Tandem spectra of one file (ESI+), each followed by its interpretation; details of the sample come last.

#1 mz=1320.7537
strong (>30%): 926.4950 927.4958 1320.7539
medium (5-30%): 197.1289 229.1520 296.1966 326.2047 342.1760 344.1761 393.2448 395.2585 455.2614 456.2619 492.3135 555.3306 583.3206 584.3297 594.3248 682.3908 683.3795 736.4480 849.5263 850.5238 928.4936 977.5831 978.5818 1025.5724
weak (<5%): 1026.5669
No formula scored well. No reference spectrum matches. Retention 262 s.

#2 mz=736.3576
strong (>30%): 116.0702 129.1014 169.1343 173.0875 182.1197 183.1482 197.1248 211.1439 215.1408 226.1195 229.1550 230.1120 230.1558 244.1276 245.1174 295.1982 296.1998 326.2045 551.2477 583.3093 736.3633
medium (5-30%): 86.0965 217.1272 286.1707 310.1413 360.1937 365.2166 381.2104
Ion C38H50N5O10+, likely [M+H]+ of C38H49N5O10; structure open. A better scan would help confirm this. Retention 264 s.
Peaks:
m/z 736.3633 C38H50N5O10+ (precursor)
m/z 295.1982 C11H27N4O5+
m/z 286.1707 C8H24N5O6+
m/z 245.1174 C15H17O3+
m/z 230.1558 C15H20NO+
m/z 229.1550 C11H21N2O3+
m/z 226.1195 C10H16N3O3+
m/z 217.1272 C8H17N4O3+
m/z 211.1439 C11H19N2O2+
m/z 197.1248 C5H17N4O4+
m/z 183.1482 C10H19N2O+
m/z 182.1197 C10H16NO2+
m/z 169.1343 C9H17N2O+
m/z 129.1014 C6H13N2O+
m/z 116.0702 C5H10NO2+
m/z 86.0965 C5H12N+

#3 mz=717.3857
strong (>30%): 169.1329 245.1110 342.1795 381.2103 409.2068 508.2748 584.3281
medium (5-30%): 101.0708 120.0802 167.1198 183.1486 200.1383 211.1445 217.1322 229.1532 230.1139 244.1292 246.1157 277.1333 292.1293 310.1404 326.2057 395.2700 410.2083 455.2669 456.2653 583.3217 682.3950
By mass alone: 167.1198 C9H15N2O+, 101.0708 C4H9N2O+. No formula scored well. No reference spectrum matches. Retention 265 s.

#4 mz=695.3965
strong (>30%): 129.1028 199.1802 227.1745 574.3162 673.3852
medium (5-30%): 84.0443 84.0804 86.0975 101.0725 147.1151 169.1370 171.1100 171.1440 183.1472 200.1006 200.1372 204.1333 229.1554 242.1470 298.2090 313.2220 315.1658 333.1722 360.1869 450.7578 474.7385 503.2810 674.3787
By mass alone: 101.0725 C4H9N2O+, 86.0975 C5H12N+, 84.0804 C5H10N+. No formula scored well. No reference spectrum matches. Retention 278 s.

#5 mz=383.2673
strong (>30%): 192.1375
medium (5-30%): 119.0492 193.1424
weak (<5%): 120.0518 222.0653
Tentatively DEET, CCN(CC)C(=O)c1cccc(C)c1 (C12H17NO, [2M+H]+). Another ion of the same compound would help confirm this. Retention 289 s.
Peaks:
m/z 192.1375 C12H18NO+
m/z 119.0492 C8H7O+

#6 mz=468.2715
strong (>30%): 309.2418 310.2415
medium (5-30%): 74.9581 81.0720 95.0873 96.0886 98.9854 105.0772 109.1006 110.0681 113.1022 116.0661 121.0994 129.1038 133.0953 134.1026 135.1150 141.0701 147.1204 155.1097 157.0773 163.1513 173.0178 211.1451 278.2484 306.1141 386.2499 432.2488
Losses from the precursor: 2 H2O to 432.2488. By mass alone: 95.0873 C7H11+. No formula scored well. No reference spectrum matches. Retention 300 s.

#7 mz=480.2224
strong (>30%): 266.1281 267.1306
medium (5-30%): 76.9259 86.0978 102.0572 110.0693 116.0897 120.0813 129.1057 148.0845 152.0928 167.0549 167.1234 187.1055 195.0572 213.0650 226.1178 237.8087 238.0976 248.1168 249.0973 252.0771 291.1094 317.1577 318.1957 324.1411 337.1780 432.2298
By mass alone: 86.0978 C5H12N+. No formula scored well. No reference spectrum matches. Retention 314 s.

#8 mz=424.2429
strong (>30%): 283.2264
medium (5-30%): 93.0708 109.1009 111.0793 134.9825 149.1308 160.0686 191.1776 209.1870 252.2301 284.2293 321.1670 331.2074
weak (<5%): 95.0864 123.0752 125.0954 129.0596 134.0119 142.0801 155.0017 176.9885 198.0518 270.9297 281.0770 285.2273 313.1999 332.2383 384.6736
Probably LPE 14:1, C19H38NO7P, as [M+H]+. Retention 332 s.
Peaks:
m/z 332.2383 C17H35NO3P+ (loss of C2H4O4)
m/z 331.2074 C17H32O4P+ (loss of C2H7NO3)
m/z 283.2264 C17H31O3+
m/z 281.0770 C10H18O7P+
m/z 252.2301 C16H30NO+
m/z 198.0518 C5H13NO5P+
m/z 191.1776 C14H23+
m/z 149.1308 C11H17+
m/z 134.9825 C3H4O4P+
m/z 125.0954 C8H13O+
m/z 111.0793 C7H11O+
m/z 109.1009 C8H13+
m/z 95.0864 C7H11+
m/z 93.0708 C7H9+

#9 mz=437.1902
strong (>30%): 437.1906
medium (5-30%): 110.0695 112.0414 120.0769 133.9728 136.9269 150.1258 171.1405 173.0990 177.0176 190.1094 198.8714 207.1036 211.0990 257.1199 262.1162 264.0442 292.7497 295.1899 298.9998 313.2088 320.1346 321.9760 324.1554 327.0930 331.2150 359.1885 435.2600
Tentative composition C24H30NaO6+. Another ion of the same compound would help confirm this. Retention 340 s.

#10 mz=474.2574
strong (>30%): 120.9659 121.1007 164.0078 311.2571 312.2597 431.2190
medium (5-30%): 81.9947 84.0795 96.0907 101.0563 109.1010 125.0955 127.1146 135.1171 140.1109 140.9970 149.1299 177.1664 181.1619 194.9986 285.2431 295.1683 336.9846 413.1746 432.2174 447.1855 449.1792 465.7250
Probably LPE 16:1, C21H42NO7P, as [M+Na]+. Retention 360 s.
Peaks:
m/z 432.2174 C18H36NNaO7P+ (loss of C3H6)
m/z 431.2190 C19H37NaO7P+ (loss of C2H5N)
m/z 285.2431 C17H33O3+
m/z 164.0078 C2H8NNaO4P+
m/z 135.1171 C10H15+
m/z 109.1010 C8H13+
m/z 84.0795 C5H10N+

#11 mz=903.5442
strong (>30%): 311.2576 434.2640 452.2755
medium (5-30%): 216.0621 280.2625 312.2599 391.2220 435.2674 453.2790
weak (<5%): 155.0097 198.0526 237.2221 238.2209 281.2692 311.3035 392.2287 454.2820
Tentative composition C42H85N2O14P2+. Likely class: Glycerophospholipids. Retention 366 s.
Peaks:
m/z 280.2625 C18H34NO+
m/z 216.0621 C5H15NO6P+

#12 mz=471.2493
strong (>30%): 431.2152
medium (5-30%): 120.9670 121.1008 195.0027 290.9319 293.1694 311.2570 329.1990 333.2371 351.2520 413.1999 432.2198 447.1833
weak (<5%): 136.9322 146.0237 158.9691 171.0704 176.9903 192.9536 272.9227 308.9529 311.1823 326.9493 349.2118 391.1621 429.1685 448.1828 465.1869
Tentative composition C22H41NaO7P+. Another ion of the same compound would help confirm this. Retention 366 s.
Peaks:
m/z 293.1694 C15H26NaO4+
m/z 195.0027 C3H9NaO6P+
m/z 121.1008 C9H13+
m/z 120.9670 C2H2O4P+

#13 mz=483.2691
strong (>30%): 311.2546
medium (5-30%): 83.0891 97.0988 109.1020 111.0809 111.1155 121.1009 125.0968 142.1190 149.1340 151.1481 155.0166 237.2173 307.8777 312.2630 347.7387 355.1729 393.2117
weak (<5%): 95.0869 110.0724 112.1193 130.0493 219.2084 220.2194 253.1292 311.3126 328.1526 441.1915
Ion C22H44O9P+, likely [M+H]+ of C22H43O9P; structure open. A better scan would help confirm this. Retention 367 s.
Peaks:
m/z 311.2546 C19H35O3+
m/z 219.2084 C16H27+
m/z 151.1481 C11H19+
m/z 149.1340 C11H17+
m/z 125.0968 C8H13O+
m/z 121.1009 C9H13+
m/z 111.1155 C8H15+
m/z 111.0809 C7H11O+
m/z 109.1020 C8H13+
m/z 95.0869 C7H11+

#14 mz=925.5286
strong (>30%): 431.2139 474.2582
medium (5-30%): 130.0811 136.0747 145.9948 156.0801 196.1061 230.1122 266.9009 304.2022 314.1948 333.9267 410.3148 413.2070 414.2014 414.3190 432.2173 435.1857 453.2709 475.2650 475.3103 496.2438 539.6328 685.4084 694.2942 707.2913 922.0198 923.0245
Tentatively the lipid LPE 16:1 (C21H42NO7P, [2M+Na]+). Another ion of the same compound would help confirm this. Retention 367 s.

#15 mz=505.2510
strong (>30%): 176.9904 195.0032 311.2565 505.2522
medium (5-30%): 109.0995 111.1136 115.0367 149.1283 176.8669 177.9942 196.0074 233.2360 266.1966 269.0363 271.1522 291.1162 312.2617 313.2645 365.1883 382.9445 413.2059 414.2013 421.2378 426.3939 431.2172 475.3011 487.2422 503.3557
Probably LPG 16:1, C22H43O9P, as [M+Na]+. Retention 371 s.
Peaks:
m/z 505.2522 C22H43NaO9P+ (precursor)
m/z 487.2422 C22H41NaO8P+ (loss of H2O)
m/z 365.1883 C20H30O4P+
m/z 115.0367 C3H8NaO3+

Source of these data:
Source given for the study: environmental samples
MS platform: maXis
Preparation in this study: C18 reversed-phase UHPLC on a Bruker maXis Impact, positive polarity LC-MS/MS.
Material: bacterial isolate
Setting: cave
Study: Cave Bacteria Metabolic Profiling
Tags: Cave Bacteria
